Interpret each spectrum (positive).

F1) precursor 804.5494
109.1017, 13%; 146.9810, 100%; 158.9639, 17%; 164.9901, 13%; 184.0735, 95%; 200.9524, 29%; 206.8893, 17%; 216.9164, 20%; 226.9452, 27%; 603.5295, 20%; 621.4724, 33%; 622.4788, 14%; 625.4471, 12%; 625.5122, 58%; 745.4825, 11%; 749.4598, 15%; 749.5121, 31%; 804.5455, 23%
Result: Tentative composition C46H79NO8P+. Eluted at 9.1 min.

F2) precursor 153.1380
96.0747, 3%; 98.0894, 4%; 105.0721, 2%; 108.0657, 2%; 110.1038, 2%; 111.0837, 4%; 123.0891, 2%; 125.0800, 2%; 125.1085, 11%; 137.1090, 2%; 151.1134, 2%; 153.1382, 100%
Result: Tentative composition C9H17N2+. Eluted at 9.2 min.

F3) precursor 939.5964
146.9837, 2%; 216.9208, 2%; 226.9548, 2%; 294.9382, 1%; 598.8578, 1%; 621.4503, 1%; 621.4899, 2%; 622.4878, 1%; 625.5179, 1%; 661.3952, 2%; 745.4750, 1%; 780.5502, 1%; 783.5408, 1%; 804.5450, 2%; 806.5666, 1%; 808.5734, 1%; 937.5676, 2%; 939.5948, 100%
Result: A weak lead: PI 40:3, C49H89O13P, [M+Na]+. This scan alone may not settle the call. Eluted at 8.7 min.
Peaks: 146.9837: C4H4O4P+; 939.5948: C49H89NaO13P+ precursor

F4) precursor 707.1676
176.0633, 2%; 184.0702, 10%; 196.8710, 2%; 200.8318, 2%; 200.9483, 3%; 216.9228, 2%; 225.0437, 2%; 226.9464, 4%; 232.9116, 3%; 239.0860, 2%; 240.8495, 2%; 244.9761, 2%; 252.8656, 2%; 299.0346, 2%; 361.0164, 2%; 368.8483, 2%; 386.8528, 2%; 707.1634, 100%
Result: Likely siloxane background ion. This scan alone may not settle the call. Eluted at 8.6 min.

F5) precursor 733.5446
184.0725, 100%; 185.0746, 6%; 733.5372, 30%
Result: Tentative composition C39H78N2O8P+. Eluted at 8.4 min.
Peaks: 184.0725: C5H15NO4P+

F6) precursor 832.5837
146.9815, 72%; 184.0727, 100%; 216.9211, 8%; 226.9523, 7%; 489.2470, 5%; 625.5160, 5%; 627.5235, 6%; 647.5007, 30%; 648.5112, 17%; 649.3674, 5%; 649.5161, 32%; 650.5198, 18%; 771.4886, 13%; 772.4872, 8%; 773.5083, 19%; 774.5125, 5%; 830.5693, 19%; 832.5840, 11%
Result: A weak lead: PC 40:7, C48H82NO8P, [M+H]+. Eluted at 8.4 min.
Peaks: 184.0727: C5H15NO4P+; 773.5083: C45H74O8P+; 832.5840: C48H83NO8P+ precursor

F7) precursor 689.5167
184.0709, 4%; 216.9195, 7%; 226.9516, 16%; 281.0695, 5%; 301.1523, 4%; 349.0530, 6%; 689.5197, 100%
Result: Likely inorganic or metal-containing ion. Eluted at 8.4 min.

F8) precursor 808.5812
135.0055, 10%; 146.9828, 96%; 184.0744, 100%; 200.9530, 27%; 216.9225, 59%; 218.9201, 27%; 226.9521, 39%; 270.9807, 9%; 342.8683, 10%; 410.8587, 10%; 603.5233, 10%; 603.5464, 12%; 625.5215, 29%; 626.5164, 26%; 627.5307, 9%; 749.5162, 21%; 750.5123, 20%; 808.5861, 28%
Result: Tentative composition C46H83NO8P+. Eluted at 9.4 min.
Peaks: 146.9828: C4H4O4P+; 749.5162: C43H74O8P+; 750.5123: C42H73NO8P+; 808.5861: C46H83NO8P+ precursor

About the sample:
Acquired on: maXis
Sample: run type: blank; method: positive mode LC-MS/MS, maXis
Project: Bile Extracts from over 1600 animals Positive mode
Keywords: Bile Acids, Animals, Bile Salts
